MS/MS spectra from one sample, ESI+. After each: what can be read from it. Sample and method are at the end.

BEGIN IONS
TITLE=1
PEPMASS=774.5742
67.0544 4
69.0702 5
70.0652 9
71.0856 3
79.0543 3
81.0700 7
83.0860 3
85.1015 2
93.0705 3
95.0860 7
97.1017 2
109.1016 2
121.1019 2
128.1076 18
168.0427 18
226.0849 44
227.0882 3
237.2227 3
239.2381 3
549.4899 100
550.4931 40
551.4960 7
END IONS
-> Fragment formulas: 549.4899 C35H65O4+, 168.0427 C4H11NO4P+, 128.1076 C7H14NO+. Ion formula probably C42H81NO9P+. Estimated probability 0.67. Retention 19.5 min.

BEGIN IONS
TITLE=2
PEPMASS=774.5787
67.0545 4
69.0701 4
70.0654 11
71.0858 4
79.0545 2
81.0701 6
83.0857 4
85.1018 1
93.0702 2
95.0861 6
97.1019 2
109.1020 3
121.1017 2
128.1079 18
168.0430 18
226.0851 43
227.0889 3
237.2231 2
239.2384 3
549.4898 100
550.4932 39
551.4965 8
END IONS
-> By mass alone: 95.0861 C7H11+, 81.0701 C6H9+, 70.0654 C4H8N+. Retention 19.5 min.

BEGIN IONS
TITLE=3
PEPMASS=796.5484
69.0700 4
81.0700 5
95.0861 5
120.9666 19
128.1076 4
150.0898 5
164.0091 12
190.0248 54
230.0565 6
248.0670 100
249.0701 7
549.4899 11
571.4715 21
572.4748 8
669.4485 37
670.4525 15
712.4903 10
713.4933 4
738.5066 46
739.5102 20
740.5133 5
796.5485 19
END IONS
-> By mass alone: 95.0861 C7H11+, 81.0700 C6H9+. Retention 19.6 min.

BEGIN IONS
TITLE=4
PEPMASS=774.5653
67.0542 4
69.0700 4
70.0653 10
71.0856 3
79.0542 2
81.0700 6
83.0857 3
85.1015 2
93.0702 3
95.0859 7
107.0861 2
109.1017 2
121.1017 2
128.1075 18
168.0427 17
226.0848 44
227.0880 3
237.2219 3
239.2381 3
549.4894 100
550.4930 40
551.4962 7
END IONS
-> Main product ions: 549.4894 C35H65O4+, 168.0427 C4H11NO4P+, 128.1075 C7H14NO+, 95.0859 C7H11+, 81.0700 C6H9+, 70.0653 C4H8N+. Ion formula probably C42H81NO9P+. Estimated probability 0.67. Retention 19.6 min.

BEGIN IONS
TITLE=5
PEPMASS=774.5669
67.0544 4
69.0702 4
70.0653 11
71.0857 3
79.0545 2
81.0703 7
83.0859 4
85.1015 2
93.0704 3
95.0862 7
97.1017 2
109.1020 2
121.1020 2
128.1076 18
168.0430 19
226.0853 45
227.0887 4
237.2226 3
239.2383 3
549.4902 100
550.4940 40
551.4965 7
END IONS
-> Main product ions: 549.4902 C35H65O4+, 168.0430 C4H11NO4P+, 128.1076 C7H14NO+, 95.0862 C7H11+, 81.0703 C6H9+, 70.0653 C4H8N+. Ion formula probably C42H81NO9P+. Estimated probability 0.67. Retention 19.6 min.

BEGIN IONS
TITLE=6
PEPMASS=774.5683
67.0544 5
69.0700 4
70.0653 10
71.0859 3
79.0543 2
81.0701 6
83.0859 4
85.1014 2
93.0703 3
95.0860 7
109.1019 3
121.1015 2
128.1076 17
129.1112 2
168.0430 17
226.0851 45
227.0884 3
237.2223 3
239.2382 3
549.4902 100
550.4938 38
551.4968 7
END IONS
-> Fragment formulas: 549.4902 C35H65O4+, 168.0430 C4H11NO4P+, 128.1076 C7H14NO+, 70.0653 C4H8N+. Ion formula probably C42H81NO9P+. Estimated probability 0.67. Retention 19.6 min.

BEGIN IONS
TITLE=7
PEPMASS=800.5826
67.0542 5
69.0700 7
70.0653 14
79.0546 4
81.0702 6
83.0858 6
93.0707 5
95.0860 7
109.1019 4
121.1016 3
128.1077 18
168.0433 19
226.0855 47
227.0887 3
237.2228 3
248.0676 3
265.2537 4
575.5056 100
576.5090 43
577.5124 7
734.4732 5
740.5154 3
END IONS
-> By mass alone: 95.0860 C7H11+, 70.0653 C4H8N+, 69.0700 C5H9+. Retention 20.1 min.

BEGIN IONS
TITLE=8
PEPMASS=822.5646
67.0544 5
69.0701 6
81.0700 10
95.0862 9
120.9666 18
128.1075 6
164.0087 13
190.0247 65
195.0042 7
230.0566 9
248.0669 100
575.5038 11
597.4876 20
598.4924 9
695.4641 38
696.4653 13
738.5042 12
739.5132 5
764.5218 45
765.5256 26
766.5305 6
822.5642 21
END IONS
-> By mass alone: 95.0862 C7H11+, 81.0700 C6H9+, 69.0701 C5H9+. Retention 20.1 min.

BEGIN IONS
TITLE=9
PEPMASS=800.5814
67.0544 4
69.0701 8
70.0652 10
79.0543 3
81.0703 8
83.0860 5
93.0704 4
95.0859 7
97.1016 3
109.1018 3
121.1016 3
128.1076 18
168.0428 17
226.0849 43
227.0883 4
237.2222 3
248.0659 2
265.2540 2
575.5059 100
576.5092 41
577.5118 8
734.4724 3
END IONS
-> By mass alone: 81.0703 C6H9+, 70.0652 C4H8N+, 69.0701 C5H9+. Retention 20.1 min.

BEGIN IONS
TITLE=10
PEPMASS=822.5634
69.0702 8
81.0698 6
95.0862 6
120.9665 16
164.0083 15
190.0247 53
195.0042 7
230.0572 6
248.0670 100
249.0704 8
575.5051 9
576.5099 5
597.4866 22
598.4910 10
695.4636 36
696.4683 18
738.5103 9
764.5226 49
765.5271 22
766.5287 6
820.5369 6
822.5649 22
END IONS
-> By mass alone: 95.0862 C7H11+, 69.0702 C5H9+. Retention 20.1 min.

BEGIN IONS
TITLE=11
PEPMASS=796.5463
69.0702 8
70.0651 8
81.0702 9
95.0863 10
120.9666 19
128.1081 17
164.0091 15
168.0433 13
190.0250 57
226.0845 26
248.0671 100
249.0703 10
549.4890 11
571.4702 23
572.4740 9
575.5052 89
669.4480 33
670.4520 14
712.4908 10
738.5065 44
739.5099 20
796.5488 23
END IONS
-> By mass alone: 95.0863 C7H11+, 81.0702 C6H9+, 69.0702 C5H9+. Retention 20.1 min.

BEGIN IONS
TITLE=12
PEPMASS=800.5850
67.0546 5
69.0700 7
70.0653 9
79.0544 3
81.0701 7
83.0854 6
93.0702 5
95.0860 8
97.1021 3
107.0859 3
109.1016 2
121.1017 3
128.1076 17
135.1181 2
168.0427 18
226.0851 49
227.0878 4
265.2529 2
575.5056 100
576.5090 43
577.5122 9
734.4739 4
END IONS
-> By mass alone: 95.0860 C7H11+, 70.0653 C4H8N+, 69.0700 C5H9+. Retention 20.2 min.

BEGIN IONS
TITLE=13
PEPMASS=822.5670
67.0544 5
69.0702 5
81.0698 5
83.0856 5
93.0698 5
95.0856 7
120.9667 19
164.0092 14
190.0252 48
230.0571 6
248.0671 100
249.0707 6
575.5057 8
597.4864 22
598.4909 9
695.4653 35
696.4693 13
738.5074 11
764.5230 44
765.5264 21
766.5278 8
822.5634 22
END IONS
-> By mass alone: 95.0856 C7H11+, 83.0856 C6H11+, 69.0702 C5H9+. Retention 20.2 min.

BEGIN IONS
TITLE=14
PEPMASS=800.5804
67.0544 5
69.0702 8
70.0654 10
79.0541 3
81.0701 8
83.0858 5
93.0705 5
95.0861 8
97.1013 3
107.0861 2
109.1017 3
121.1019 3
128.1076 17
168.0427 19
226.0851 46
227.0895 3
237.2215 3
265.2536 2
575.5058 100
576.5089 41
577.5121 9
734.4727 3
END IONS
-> By mass alone: 95.0861 C7H11+, 70.0654 C4H8N+, 69.0702 C5H9+. Retention 20.2 min.

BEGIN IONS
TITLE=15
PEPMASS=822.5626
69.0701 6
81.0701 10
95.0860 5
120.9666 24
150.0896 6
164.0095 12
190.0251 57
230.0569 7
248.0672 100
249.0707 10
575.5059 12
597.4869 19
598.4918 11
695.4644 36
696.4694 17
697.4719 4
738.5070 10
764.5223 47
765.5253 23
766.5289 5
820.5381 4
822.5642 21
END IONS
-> By mass alone: 81.0701 C6H9+, 69.0701 C5H9+. Retention 20.2 min.

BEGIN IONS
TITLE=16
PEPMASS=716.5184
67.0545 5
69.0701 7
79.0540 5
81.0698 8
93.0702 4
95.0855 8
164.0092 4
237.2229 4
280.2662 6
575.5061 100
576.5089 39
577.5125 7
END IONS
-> C39H75NO8P+; most likely C39H74NO8P as [M+H]+. No structure assigned. Likely class: Glycerophospholipids. A better scan would help confirm this. Estimated probability 0.89. Retention 20.2 min.

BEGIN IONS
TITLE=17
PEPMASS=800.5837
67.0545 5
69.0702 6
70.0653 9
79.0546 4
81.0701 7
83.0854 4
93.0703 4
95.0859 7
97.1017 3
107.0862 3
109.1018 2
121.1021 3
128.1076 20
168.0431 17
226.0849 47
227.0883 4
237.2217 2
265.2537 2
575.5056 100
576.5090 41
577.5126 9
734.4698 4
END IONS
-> By mass alone: 95.0859 C7H11+, 81.0701 C6H9+, 70.0653 C4H8N+. Retention 20.2 min.

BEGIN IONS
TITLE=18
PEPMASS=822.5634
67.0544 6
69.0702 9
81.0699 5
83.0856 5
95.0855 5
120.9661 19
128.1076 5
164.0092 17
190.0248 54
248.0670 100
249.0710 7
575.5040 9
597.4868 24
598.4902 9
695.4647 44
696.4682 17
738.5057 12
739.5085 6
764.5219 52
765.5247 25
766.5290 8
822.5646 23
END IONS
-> By mass alone: 81.0699 C6H9+, 69.0702 C5H9+, 67.0544 C5H7+. Retention 20.2 min.

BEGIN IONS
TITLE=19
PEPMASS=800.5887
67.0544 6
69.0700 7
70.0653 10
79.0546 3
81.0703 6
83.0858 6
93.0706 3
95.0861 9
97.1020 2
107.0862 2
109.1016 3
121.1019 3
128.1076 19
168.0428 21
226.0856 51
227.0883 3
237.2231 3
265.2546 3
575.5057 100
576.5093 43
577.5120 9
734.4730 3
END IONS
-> By mass alone: 95.0861 C7H11+, 70.0653 C4H8N+, 69.0700 C5H9+. Retention 20.2 min.

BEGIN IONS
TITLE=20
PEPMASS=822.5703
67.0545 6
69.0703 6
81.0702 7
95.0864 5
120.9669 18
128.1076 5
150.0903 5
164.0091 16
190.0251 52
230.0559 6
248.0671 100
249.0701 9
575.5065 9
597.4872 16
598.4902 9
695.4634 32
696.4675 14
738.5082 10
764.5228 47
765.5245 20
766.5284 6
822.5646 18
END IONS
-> By mass alone: 81.0702 C6H9+, 69.0703 C5H9+, 67.0545 C5H7+. Retention 20.2 min.

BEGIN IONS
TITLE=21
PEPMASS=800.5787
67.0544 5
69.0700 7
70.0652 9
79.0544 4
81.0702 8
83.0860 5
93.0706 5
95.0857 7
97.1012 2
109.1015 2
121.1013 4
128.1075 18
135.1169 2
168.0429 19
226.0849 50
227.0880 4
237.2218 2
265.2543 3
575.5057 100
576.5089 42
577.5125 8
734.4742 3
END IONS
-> By mass alone: 95.0857 C7H11+, 81.0702 C6H9+, 70.0652 C4H8N+. Retention 20.3 min.

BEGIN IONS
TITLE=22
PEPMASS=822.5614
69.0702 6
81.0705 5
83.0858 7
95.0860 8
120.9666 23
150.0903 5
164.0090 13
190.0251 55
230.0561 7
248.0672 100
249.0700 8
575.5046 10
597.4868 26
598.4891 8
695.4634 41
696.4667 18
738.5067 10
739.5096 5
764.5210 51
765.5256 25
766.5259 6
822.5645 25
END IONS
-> By mass alone: 95.0860 C7H11+, 83.0858 C6H11+, 69.0702 C5H9+. Retention 20.3 min.

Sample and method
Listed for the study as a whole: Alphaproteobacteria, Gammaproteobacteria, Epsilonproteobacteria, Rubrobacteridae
Acquired on: maXis
Preparation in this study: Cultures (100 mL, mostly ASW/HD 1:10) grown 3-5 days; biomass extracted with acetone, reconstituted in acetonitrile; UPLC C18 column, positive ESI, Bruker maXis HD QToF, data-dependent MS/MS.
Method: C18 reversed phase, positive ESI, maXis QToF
Extract: acetone extract of biomass
Material: bacterial cells
Project: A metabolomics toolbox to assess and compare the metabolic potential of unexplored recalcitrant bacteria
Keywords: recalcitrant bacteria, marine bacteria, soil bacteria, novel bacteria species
